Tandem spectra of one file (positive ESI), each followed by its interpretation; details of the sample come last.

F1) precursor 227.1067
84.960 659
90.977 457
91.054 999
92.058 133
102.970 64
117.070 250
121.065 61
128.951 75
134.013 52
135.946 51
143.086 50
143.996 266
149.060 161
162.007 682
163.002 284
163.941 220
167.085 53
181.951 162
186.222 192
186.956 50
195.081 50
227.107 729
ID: Tentative composition C15H15O2+. Much of the strong signal is not assigned to this ion. Observed at 5.0 min.

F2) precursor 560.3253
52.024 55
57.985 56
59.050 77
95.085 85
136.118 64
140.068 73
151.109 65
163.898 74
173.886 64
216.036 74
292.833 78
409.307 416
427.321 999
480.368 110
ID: Ion formula C28H50NO8S+; adduct and structure open. This scan alone may not settle the call. Observed at 5.1 min.

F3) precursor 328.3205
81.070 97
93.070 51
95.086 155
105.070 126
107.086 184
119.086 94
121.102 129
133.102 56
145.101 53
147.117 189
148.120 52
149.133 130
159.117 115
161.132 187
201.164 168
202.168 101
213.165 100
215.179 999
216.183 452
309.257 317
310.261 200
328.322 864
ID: Tentative composition C20H42NO2+. Observed at 5.2 min.

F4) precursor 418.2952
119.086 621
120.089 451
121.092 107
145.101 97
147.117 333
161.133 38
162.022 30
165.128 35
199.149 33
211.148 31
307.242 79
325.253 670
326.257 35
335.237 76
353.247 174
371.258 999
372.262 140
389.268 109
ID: Tentative composition C25H40NO4+. Observed at 5.5 min.
Peak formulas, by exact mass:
389.268 C24H37O4+ (CH3N lost)
371.258 C24H35O3+ (CH5NO lost)
353.247 C24H33O2+ (CH7NO2 lost)
335.237 C24H31O+ (CH9NO3 lost)
325.253 C23H33O+ (C2H7NO3 lost)
307.242 C23H31+
147.117 C11H15+
145.101 C11H13+
119.086 C9H11+

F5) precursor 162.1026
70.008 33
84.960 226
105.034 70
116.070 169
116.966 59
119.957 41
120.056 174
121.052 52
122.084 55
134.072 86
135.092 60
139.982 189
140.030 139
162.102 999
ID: Tentative composition C9H12N3+. This scan alone may not settle the call. Observed at 6.4 min.

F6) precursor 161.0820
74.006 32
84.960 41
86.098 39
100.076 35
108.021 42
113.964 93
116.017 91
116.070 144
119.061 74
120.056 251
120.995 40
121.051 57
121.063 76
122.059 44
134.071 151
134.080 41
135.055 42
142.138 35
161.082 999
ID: Ion formula C8H9N4+; adduct and structure open. This scan alone may not settle the call. Observed at 6.6 min.

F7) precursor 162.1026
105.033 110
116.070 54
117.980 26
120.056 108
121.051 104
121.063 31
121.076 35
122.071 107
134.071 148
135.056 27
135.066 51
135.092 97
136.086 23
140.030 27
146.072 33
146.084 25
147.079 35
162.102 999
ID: C9H12N3+; most likely C9H11N3 as [M+H]+. No structure assigned. Observed at 7.4 min.
Peak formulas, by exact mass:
162.102 precursor
147.079 C8H9N3+•
146.084 C9H10N2+•
136.086 C7H10N3+ (C2H2 lost)
135.092 C8H11N2+ (HCN lost)
134.071 C7H8N3+ (C2H4 lost)
122.071 C6H8N3+ (C3H4 lost)
121.076 C7H9N2+ (C2H3N lost)
121.063 C6H7N3+•
120.056 C6H6N3+ (C3H6 lost)

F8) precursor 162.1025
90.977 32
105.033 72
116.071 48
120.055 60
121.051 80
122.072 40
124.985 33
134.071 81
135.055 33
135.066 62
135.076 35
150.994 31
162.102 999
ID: Ion formula C9H12N3+; adduct and structure open. This scan alone may not settle the call. Observed at 7.8 min.

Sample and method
Organism or sample type: Mus musculus
Mass spectrometer: Q Exactive
Preparation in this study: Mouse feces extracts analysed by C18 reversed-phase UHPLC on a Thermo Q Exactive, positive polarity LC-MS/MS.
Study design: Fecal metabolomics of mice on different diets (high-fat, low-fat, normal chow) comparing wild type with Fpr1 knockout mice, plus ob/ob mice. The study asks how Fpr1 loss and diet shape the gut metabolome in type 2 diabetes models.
Material: feces
Genotype: Fpr1 knockout
Medium: low-fat diet
Dataset: SEED - Fpr1
